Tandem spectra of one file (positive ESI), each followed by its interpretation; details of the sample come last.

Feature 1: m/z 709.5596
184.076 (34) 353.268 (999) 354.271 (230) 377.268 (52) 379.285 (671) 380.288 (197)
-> Tentative composition C42H77O8+. Another ion of the same compound would help confirm this. RT = 8.2 min.
Assigned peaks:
- 379.285 = C23H39O4+
- 377.268 = C23H37O4+
- 353.268 = C21H37O4+

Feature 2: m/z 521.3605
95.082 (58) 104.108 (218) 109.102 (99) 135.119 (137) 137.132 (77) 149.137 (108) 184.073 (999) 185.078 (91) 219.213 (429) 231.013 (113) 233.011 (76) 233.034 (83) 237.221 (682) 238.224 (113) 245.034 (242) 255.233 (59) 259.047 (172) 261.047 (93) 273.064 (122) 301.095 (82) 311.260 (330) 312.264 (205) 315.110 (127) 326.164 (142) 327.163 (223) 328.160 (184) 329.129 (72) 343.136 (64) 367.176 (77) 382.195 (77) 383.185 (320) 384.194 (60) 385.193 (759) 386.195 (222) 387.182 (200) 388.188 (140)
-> Small ions: 137.132 C10H17+, 109.102 C8H13+, 104.108 C5H14NO+. No confident formula. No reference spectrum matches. RT = 7.6 min

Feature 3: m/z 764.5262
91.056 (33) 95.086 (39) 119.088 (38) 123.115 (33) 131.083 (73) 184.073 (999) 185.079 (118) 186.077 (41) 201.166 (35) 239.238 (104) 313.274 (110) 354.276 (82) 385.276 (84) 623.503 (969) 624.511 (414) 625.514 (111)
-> The ion is C43H75NO8P+. Likely class: Glycerophospholipids. A better scan would help confirm this. RT = 8.3 min.
Assigned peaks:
- 623.503 = C41H67O4+
- 313.274 = C19H37O3+
- 239.238 = C16H31O+

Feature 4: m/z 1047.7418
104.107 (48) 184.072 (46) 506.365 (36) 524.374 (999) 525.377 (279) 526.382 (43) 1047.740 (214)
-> The ion is C52H109N2O14P2+. Much of the strong signal is not assigned to this ion. RT = 7.4 min

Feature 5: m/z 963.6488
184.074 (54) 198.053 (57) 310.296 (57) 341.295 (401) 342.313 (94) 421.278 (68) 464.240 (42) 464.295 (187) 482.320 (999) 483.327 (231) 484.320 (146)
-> Tentative composition C46H97N2O14P2+. A better scan would help confirm this. RT = 7.2 min.
Assigned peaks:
- 342.313 = C24H40N+

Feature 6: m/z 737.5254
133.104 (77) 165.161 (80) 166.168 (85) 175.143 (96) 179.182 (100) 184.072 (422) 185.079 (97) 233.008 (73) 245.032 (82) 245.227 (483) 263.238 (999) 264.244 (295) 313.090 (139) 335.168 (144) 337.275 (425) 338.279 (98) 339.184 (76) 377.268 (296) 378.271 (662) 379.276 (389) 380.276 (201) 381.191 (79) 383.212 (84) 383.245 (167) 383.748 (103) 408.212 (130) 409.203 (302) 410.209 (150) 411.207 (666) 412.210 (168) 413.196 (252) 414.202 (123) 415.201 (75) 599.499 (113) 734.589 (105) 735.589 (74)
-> Tentatively the lipid SM 36:6;O3 (C41H73N2O7P, [M+H]+). A better scan would help confirm this. RT = 7.8 min.
Assigned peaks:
- 408.212 = C18H35NO7P+
- 263.238 = C18H31O+
- 245.227 = C18H29+
- 185.079 = C9H13O4+
- 184.072 = C5H15NO4P+
- 175.143 = C8H19N2O2+

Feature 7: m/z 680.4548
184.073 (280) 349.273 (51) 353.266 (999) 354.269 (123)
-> Likely formula C34H66NO10P ([M+H]+, ion C34H67NO10P+). Likely class: Glycerophospholipids. RT = 8.2 min.
Assigned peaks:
- 353.266 = C21H37O4+
- 349.273 = C22H37O3+
- 184.073 = C5H15NO4P+

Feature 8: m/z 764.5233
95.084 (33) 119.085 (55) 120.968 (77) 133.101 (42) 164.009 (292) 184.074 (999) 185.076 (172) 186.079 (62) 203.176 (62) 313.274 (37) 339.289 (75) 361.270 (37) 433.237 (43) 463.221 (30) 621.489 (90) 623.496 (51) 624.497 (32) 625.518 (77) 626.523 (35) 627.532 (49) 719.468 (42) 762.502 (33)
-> Tentative composition C41H76NNaO8P+. RT = 9.4 min.
Assigned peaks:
- 627.532 = C39H72NaO4+
- 623.496 = C39H68NaO4+
- 433.237 = C21H38O7P+
- 133.101 = C10H13+
- 120.968 = C2H2O4P+
- 119.085 = C9H11+

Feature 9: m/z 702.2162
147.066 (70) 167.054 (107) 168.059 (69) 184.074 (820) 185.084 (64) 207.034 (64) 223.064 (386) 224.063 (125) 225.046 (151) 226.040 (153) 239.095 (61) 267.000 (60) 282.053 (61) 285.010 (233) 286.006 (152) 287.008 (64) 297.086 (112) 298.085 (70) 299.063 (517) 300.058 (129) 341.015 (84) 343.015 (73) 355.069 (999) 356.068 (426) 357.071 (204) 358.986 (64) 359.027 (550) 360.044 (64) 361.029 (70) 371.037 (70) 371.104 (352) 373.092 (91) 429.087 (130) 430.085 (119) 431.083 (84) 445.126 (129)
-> Reads as siloxane background ion. RT = 9.7 min

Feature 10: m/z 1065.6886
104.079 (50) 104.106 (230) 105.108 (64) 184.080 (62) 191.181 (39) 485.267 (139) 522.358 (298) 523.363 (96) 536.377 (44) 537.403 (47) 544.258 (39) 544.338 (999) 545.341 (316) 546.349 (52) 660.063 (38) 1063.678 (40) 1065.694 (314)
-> The ion is C52H104N2NaO14P2+. Much of the strong signal is not assigned to this ion. RT = 6.9 min

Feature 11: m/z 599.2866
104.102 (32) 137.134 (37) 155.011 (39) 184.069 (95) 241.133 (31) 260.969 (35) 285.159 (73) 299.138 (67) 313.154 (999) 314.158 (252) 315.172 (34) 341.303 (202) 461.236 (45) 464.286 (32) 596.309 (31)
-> Tentatively C=CC1=C(C)C(=Cc2[nH]c(Cc3[nH]c(C=C4NC(=O)C(C)=C4C=C)c(C)c3CCC(=O)O)c(CCC(=O)OC)c2C)NC1=O or a related isomer (C34H38N4O6, [M+H]+). Likely class: Tetrapyrroles and derivatives. RT = 7.2 min.
Possible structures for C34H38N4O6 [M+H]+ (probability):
- C=CC1=C(C)C(=Cc2[nH]c(Cc3[nH]c(C=C4NC(=O)C(C)=C4C=C)c(C)c3CCC(=O)O)c(CCC(=O)OC)c2C)NC1=O, p=17%
- C=CC1=C(C)C(=O)NC1=Cc1[nH]c(C(C)c2[nH]c(C=C3NC(=O)C(C)=C3C=C)c(C)c2CCC(=O)O)c(CCC(=O)O)c1C, p=10%
- C=CC1=C(C)C(=Cc2[nH]c(Cc3[nH]c(C=C4NC(=O)C(C)=C4C=C)c(C)c3CCC(=O)OC)c(CCC(=O)O)c2C)NC1=O, p=8%
- C=CC1=C(C)C(=O)NC1=Cc1[nH]c(Cc2[nH]c(C=C3NC(=O)C(C)=C3C=C)c(C)c2CCC(=O)OC)c(CCC(=O)O)c1C, p=5%
- not listed, p=60%
Assigned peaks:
- 313.154 = C18H21N2O3+
- 299.138 = C17H19N2O3+
- 285.159 = C17H21N2O2+

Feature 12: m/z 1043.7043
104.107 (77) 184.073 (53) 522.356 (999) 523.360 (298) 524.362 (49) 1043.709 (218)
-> The ion is C52H105N2O14P2+. Much of the strong signal is not assigned to this ion. RT = 6.8 min

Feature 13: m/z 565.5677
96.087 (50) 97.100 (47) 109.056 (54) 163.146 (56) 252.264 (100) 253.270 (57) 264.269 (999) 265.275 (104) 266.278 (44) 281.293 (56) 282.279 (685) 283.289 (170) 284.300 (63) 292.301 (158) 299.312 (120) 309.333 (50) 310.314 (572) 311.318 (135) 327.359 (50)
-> Tentative composition C36H73N2O2+. RT = 9.7 min.
Possible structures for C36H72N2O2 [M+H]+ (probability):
- CCCCCCCCCCCCCC=CC(O)C(CN)NC(=O)CCCCCCCCCCCCCCCCC, p=28%
- N-[2-(hexadecanoylamino)ethyl]octadecanamide, CCCCCCCCCCCCCCCCCC(=O)NCCNC(=O)CCCCCCCCCCCCCCC, p=9%
- not listed, p=63%
Assigned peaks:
- 327.359 = C22H47O+
- 292.301 = C20H38N+
- 282.279 = C18H36NO+
- 281.293 = C18H37N2+
- 264.269 = C18H34N+
- 97.100 = C7H13+

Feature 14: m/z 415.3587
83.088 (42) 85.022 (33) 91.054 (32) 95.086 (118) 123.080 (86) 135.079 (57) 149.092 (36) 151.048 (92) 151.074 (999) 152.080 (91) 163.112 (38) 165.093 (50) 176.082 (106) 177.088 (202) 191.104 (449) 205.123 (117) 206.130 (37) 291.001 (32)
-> Tentative composition C28H47O2+. Likely class: Prenol lipids. RT = 7.4 min.
Possible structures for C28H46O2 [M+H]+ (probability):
- CC(C)=CCCC(C)CCCC(C)CCCC1(C)CCc2cc(O)c(C)c(C)c2O1, p=28%
- CC(C)=CCCC(C)CCCC(C)CCCC1(C)CCc2c(C)c(O)cc(C)c2O1, p=13%
- not listed, p=59%
Assigned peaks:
- 205.123 = C13H17O2+
- 151.074 = C9H11O2+
- 135.079 = C9H11O+
- 123.080 = C8H11O+
- 95.086 = C7H11+

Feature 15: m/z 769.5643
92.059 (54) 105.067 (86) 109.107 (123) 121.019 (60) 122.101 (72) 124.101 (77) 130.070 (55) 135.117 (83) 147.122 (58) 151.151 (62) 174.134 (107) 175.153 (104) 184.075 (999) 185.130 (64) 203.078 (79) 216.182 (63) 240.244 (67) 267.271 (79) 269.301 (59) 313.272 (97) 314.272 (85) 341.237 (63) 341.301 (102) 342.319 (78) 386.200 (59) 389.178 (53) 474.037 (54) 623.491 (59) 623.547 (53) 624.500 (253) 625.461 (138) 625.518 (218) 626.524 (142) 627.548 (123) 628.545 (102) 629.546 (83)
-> Losses from the precursor: C2H8NO4P to 628.545. Small ions: 147.122 C5H15N4O+. No confident formula. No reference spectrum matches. RT = 8.7 min

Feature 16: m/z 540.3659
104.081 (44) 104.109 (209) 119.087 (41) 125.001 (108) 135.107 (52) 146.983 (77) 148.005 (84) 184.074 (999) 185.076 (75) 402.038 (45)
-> Tentatively the lipid LPC 18:0;O (C26H54NO8P, [M+H]+). A better scan would help confirm this. RT = 6.8 min.
Assigned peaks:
- 146.983 = C4H4O4P+
- 125.001 = C2H6O4P+

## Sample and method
Species: Mus musculus
Instrument: maXis
Preparation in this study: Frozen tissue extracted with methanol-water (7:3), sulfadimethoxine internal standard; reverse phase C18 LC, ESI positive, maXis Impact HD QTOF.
Sample: extract: methanol-water (7:3); treatment: gavage of Glycocholic acid; material: gall bladder; health: healthy; background: antibiotic treated (ampicillin, vancomycin, neomycin, metronidazole); method: C18 reverse phase, ESI positive, maXis Impact HD
Dataset: Antibiotic Mice All Tissue
